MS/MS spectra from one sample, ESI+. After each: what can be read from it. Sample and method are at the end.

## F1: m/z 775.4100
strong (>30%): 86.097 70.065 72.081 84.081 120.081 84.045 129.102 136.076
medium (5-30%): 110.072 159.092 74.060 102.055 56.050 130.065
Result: Small ions: 159.092 C10H11N2+, 136.076 C8H10NO+, 130.065 C9H8N+, 129.102 C6H13N2O+, 120.081 C8H10N+, 110.072 C5H8N3+, 102.055 C4H8NO2+, 86.097 C5H12N+, 84.081 C5H10N+, 84.045 C4H6NO+, 74.060 C3H8NO+, 72.081 C4H10N+, 70.065 C4H8N+, 56.050 C3H6N+. Often a marker: 159.092 (tryptophan immonium), 136.076 (tyrosine immonium), 120.081 (phenylalanine immonium); isomers are possible. Formula: undetermined. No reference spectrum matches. Eluted at 5.0 min.

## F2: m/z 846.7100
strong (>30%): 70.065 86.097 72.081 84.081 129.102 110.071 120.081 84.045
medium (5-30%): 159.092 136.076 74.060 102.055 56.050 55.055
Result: Small ions: 159.092 C10H11N2+, 136.076 C8H10NO+, 129.102 C6H13N2O+, 120.081 C8H10N+, 110.071 C5H8N3+, 102.055 C4H8NO2+, 86.097 C5H12N+, 84.081 C5H10N+, 84.045 C4H6NO+, 74.060 C3H8NO+, 72.081 C4H10N+, 70.065 C4H8N+, 56.050 C3H6N+, 55.055 C4H7+. Often a marker: 159.092 (tryptophan immonium), 136.076 (tyrosine immonium), 120.081 (phenylalanine immonium); isomers are possible. Formula: undetermined. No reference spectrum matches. Eluted at 4.5 min.

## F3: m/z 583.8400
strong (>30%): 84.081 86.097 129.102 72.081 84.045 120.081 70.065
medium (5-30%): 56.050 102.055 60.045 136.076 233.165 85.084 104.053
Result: Small ions: 136.076 C8H10NO+, 129.102 C6H13N2O+, 120.081 C8H10N+, 102.055 C4H8NO2+, 86.097 C5H12N+, 84.081 C5H10N+, 84.045 C4H6NO+, 72.081 C4H10N+, 70.065 C4H8N+, 60.045 C2H6NO+, 56.050 C3H6N+. Often a marker: 120.081 (phenylalanine immonium), 86.097 (leucine or isoleucine immonium), 84.081 (lysine or pipecolate immonium); isomers are possible. Formula: undetermined. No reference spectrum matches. Eluted at 4.0 min.

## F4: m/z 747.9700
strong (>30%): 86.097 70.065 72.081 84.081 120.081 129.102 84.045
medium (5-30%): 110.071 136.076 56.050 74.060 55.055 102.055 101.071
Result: Small ions: 136.076 C8H10NO+, 129.102 C6H13N2O+, 120.081 C8H10N+, 110.071 C5H8N3+, 102.055 C4H8NO2+, 101.071 C4H9N2O+, 86.097 C5H12N+, 84.081 C5H10N+, 84.045 C4H6NO+, 74.060 C3H8NO+, 72.081 C4H10N+, 70.065 C4H8N+, 56.050 C3H6N+, 55.055 C4H7+. Often a marker: 136.076 (tyrosine immonium), 120.081 (phenylalanine immonium), 110.071 (histidine immonium); isomers are possible. Formula: undetermined. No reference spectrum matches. Eluted at 5.0 min.

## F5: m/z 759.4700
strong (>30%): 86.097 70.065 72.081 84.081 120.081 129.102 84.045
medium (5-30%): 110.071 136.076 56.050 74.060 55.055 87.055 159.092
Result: Small ions: 159.092 C10H11N2+, 136.076 C8H10NO+, 129.102 C6H13N2O+, 120.081 C8H10N+, 110.071 C5H8N3+, 87.055 C3H7N2O+, 86.097 C5H12N+, 84.081 C5H10N+, 84.045 C4H6NO+, 74.060 C3H8NO+, 72.081 C4H10N+, 70.065 C4H8N+, 56.050 C3H6N+, 55.055 C4H7+. Often a marker: 136.076 (tyrosine immonium), 120.081 (phenylalanine immonium), 110.071 (histidine immonium); isomers are possible. Formula: undetermined. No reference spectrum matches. Eluted at 5.0 min.

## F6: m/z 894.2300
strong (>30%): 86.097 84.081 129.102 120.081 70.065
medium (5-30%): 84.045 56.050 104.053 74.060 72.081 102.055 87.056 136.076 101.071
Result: Small ions: 136.076 C8H10NO+, 129.102 C6H13N2O+, 120.081 C8H10N+, 102.055 C4H8NO2+, 101.071 C4H9N2O+, 87.056 C3H7N2O+, 86.097 C5H12N+, 84.081 C5H10N+, 84.045 C4H6NO+, 74.060 C3H8NO+, 72.081 C4H10N+, 70.065 C4H8N+, 56.050 C3H6N+. Often a marker: 120.081 (phenylalanine immonium), 86.097 (leucine or isoleucine immonium), 84.081 (lysine or pipecolate immonium); isomers are possible. Formula: undetermined. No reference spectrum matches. Eluted at 6.3 min.

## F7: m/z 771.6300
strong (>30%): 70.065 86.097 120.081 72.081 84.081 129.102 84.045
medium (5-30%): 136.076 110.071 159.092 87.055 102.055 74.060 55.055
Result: Small ions: 159.092 C10H11N2+, 136.076 C8H10NO+, 129.102 C6H13N2O+, 120.081 C8H10N+, 110.071 C5H8N3+, 102.055 C4H8NO2+, 87.055 C3H7N2O+, 86.097 C5H12N+, 84.081 C5H10N+, 84.045 C4H6NO+, 74.060 C3H8NO+, 72.081 C4H10N+, 70.065 C4H8N+, 55.055 C4H7+. Often a marker: 136.076 (tyrosine immonium), 120.081 (phenylalanine immonium), 110.071 (histidine immonium); isomers are possible. Formula: undetermined. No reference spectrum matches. Eluted at 5.3 min.

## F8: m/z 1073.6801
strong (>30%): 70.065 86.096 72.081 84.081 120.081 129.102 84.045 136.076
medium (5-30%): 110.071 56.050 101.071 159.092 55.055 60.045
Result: Small ions: 159.092 C10H11N2+, 136.076 C8H10NO+, 129.102 C6H13N2O+, 120.081 C8H10N+, 110.071 C5H8N3+, 101.071 C4H9N2O+, 86.096 C5H12N+, 84.081 C5H10N+, 84.045 C4H6NO+, 72.081 C4H10N+, 70.065 C4H8N+, 60.045 C2H6NO+, 56.050 C3H6N+, 55.055 C4H7+. Often a marker: 136.076 (tyrosine immonium), 120.081 (phenylalanine immonium), 110.071 (histidine immonium); isomers are possible. Formula: undetermined. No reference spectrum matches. Eluted at 5.5 min.

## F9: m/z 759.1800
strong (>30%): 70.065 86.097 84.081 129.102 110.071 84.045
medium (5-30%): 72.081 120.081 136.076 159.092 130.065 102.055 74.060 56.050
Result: Small ions: 159.092 C10H11N2+, 136.076 C8H10NO+, 130.065 C9H8N+, 129.102 C6H13N2O+, 120.081 C8H10N+, 110.071 C5H8N3+, 102.055 C4H8NO2+, 86.097 C5H12N+, 84.081 C5H10N+, 84.045 C4H6NO+, 74.060 C3H8NO+, 72.081 C4H10N+, 70.065 C4H8N+, 56.050 C3H6N+. Often a marker: 159.092 (tryptophan immonium), 136.076 (tyrosine immonium), 120.081 (phenylalanine immonium); isomers are possible. Formula: undetermined. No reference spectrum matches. Eluted at 4.5 min.

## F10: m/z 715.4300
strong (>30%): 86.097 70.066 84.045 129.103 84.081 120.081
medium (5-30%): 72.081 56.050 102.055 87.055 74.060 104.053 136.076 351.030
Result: Small ions: 136.076 C8H10NO+, 129.103 C6H13N2O+, 120.081 C8H10N+, 102.055 C4H8NO2+, 87.055 C3H7N2O+, 86.097 C5H12N+, 84.081 C5H10N+, 84.045 C4H6NO+, 74.060 C3H8NO+, 72.081 C4H10N+, 70.066 C4H8N+, 56.050 C3H6N+. Often a marker: 120.081 (phenylalanine immonium), 86.097 (leucine or isoleucine immonium), 84.081 (lysine or pipecolate immonium); isomers are possible. Formula: undetermined. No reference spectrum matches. Eluted at 6.3 min.

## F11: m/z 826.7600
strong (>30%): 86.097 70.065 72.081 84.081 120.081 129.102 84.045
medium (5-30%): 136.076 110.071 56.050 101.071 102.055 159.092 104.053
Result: Small ions: 159.092 C10H11N2+, 136.076 C8H10NO+, 129.102 C6H13N2O+, 120.081 C8H10N+, 110.071 C5H8N3+, 102.055 C4H8NO2+, 101.071 C4H9N2O+, 86.097 C5H12N+, 84.081 C5H10N+, 84.045 C4H6NO+, 72.081 C4H10N+, 70.065 C4H8N+, 56.050 C3H6N+. Often a marker: 136.076 (tyrosine immonium), 120.081 (phenylalanine immonium), 110.071 (histidine immonium); isomers are possible. Formula: undetermined. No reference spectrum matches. Eluted at 5.5 min.

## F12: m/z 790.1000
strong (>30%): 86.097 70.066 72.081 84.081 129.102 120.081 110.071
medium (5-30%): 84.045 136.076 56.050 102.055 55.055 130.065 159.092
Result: Small ions: 159.092 C10H11N2+, 136.076 C8H10NO+, 130.065 C9H8N+, 129.102 C6H13N2O+, 120.081 C8H10N+, 110.071 C5H8N3+, 102.055 C4H8NO2+, 86.097 C5H12N+, 84.081 C5H10N+, 84.045 C4H6NO+, 72.081 C4H10N+, 70.066 C4H8N+, 56.050 C3H6N+, 55.055 C4H7+. Often a marker: 136.076 (tyrosine immonium), 120.081 (phenylalanine immonium), 110.071 (histidine immonium); isomers are possible. Formula: undetermined. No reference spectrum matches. Eluted at 5.3 min.

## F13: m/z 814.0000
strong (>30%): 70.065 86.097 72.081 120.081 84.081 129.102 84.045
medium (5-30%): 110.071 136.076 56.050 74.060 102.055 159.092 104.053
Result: Small ions: 159.092 C10H11N2+, 136.076 C8H10NO+, 129.102 C6H13N2O+, 120.081 C8H10N+, 110.071 C5H8N3+, 102.055 C4H8NO2+, 86.097 C5H12N+, 84.081 C5H10N+, 84.045 C4H6NO+, 74.060 C3H8NO+, 72.081 C4H10N+, 70.065 C4H8N+, 56.050 C3H6N+. Often a marker: 136.076 (tyrosine immonium), 120.081 (phenylalanine immonium), 110.071 (histidine immonium); isomers are possible. Formula: undetermined. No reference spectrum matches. Eluted at 4.9 min.

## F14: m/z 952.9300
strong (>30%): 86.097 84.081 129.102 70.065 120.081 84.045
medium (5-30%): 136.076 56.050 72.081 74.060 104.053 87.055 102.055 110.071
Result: Small ions: 136.076 C8H10NO+, 129.102 C6H13N2O+, 120.081 C8H10N+, 110.071 C5H8N3+, 102.055 C4H8NO2+, 87.055 C3H7N2O+, 86.097 C5H12N+, 84.081 C5H10N+, 84.045 C4H6NO+, 74.060 C3H8NO+, 72.081 C4H10N+, 70.065 C4H8N+, 56.050 C3H6N+. Often a marker: 136.076 (tyrosine immonium), 120.081 (phenylalanine immonium), 86.097 (leucine or isoleucine immonium); isomers are possible. Formula: undetermined. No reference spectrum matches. Eluted at 5.1 min.

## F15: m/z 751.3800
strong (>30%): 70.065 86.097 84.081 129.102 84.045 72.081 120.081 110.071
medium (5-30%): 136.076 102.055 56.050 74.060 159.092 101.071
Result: Small ions: 159.092 C10H11N2+, 136.076 C8H10NO+, 129.102 C6H13N2O+, 120.081 C8H10N+, 110.071 C5H8N3+, 102.055 C4H8NO2+, 101.071 C4H9N2O+, 86.097 C5H12N+, 84.081 C5H10N+, 84.045 C4H6NO+, 74.060 C3H8NO+, 72.081 C4H10N+, 70.065 C4H8N+, 56.050 C3H6N+. Often a marker: 136.076 (tyrosine immonium), 120.081 (phenylalanine immonium), 110.071 (histidine immonium); isomers are possible. Tentative formulas, best first: C41H55N2O11+, score 0.10. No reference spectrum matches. Eluted at 4.9 min.

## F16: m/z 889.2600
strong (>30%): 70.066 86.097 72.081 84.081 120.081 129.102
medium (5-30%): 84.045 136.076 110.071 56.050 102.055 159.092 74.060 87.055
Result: Small ions: 159.092 C10H11N2+, 136.076 C8H10NO+, 129.102 C6H13N2O+, 120.081 C8H10N+, 110.071 C5H8N3+, 102.055 C4H8NO2+, 87.055 C3H7N2O+, 86.097 C5H12N+, 84.081 C5H10N+, 84.045 C4H6NO+, 74.060 C3H8NO+, 72.081 C4H10N+, 70.066 C4H8N+, 56.050 C3H6N+. Often a marker: 136.076 (tyrosine immonium), 120.081 (phenylalanine immonium), 110.071 (histidine immonium); isomers are possible. Formula: undetermined. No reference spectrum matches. Eluted at 5.3 min.

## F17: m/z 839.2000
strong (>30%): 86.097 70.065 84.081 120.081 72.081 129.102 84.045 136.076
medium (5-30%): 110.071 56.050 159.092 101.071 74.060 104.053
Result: Small ions: 159.092 C10H11N2+, 136.076 C8H10NO+, 129.102 C6H13N2O+, 120.081 C8H10N+, 110.071 C5H8N3+, 101.071 C4H9N2O+, 86.097 C5H12N+, 84.081 C5H10N+, 84.045 C4H6NO+, 74.060 C3H8NO+, 72.081 C4H10N+, 70.065 C4H8N+, 56.050 C3H6N+. Often a marker: 159.092 (tryptophan immonium), 136.076 (tyrosine immonium), 120.081 (phenylalanine immonium); isomers are possible. Formula: undetermined. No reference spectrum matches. Eluted at 5.0 min.

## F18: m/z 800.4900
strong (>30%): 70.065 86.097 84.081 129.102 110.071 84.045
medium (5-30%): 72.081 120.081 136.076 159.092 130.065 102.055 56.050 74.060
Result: Small ions: 159.092 C10H11N2+, 136.076 C8H10NO+, 130.065 C9H8N+, 129.102 C6H13N2O+, 120.081 C8H10N+, 110.071 C5H8N3+, 102.055 C4H8NO2+, 86.097 C5H12N+, 84.081 C5H10N+, 84.045 C4H6NO+, 74.060 C3H8NO+, 72.081 C4H10N+, 70.065 C4H8N+, 56.050 C3H6N+. Often a marker: 136.076 (tyrosine immonium), 120.081 (phenylalanine immonium), 110.071 (histidine immonium); isomers are possible. Formula: undetermined. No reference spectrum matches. Eluted at 4.6 min.

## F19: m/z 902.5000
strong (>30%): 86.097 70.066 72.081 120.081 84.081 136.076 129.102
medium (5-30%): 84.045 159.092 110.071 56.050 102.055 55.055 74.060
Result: Small ions: 159.092 C10H11N2+, 136.076 C8H10NO+, 129.102 C6H13N2O+, 120.081 C8H10N+, 110.071 C5H8N3+, 102.055 C4H8NO2+, 86.097 C5H12N+, 84.081 C5H10N+, 84.045 C4H6NO+, 74.060 C3H8NO+, 72.081 C4H10N+, 70.066 C4H8N+, 56.050 C3H6N+, 55.055 C4H7+. Often a marker: 136.076 (tyrosine immonium), 120.081 (phenylalanine immonium), 86.097 (leucine or isoleucine immonium); isomers are possible. Formula: undetermined. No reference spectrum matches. Eluted at 5.5 min.

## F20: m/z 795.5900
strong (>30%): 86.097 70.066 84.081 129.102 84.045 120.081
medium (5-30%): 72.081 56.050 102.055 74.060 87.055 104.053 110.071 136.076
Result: Small ions: 136.076 C8H10NO+, 129.102 C6H13N2O+, 120.081 C8H10N+, 110.071 C5H8N3+, 102.055 C4H8NO2+, 87.055 C3H7N2O+, 86.097 C5H12N+, 84.081 C5H10N+, 84.045 C4H6NO+, 74.060 C3H8NO+, 72.081 C4H10N+, 70.066 C4H8N+, 56.050 C3H6N+. Often a marker: 120.081 (phenylalanine immonium), 86.097 (leucine or isoleucine immonium), 84.081 (lysine or pipecolate immonium); isomers are possible. Formula: undetermined. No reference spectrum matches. Eluted at 5.9 min.

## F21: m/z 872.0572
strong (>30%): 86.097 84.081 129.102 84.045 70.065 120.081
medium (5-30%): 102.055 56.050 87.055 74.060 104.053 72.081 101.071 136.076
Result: Small ions: 136.076 C8H10NO+, 129.102 C6H13N2O+, 120.081 C8H10N+, 102.055 C4H8NO2+, 101.071 C4H9N2O+, 87.055 C3H7N2O+, 86.097 C5H12N+, 84.081 C5H10N+, 84.045 C4H6NO+, 74.060 C3H8NO+, 72.081 C4H10N+, 70.065 C4H8N+, 56.050 C3H6N+. Often a marker: 120.081 (phenylalanine immonium), 86.097 (leucine or isoleucine immonium), 84.081 (lysine or pipecolate immonium); isomers are possible. Formula: undetermined. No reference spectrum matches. Eluted at 4.2 min.

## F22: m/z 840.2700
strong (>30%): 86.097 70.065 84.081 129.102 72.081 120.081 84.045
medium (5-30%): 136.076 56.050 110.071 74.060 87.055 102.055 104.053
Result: Small ions: 136.076 C8H10NO+, 129.102 C6H13N2O+, 120.081 C8H10N+, 110.071 C5H8N3+, 102.055 C4H8NO2+, 87.055 C3H7N2O+, 86.097 C5H12N+, 84.081 C5H10N+, 84.045 C4H6NO+, 74.060 C3H8NO+, 72.081 C4H10N+, 70.065 C4H8N+, 56.050 C3H6N+. Often a marker: 136.076 (tyrosine immonium), 120.081 (phenylalanine immonium), 110.071 (histidine immonium); isomers are possible. Formula: undetermined. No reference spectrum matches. Eluted at 5.1 min.

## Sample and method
Source: Mus musculus
Instrument: Q Exactive
Preparation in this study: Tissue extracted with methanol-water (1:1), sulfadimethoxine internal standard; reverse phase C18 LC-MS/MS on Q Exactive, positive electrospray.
Extract: methanol-water (1:1)
Material: pancreas
Method: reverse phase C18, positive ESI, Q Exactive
Study: ABX 3D Mouse Plates 1-16
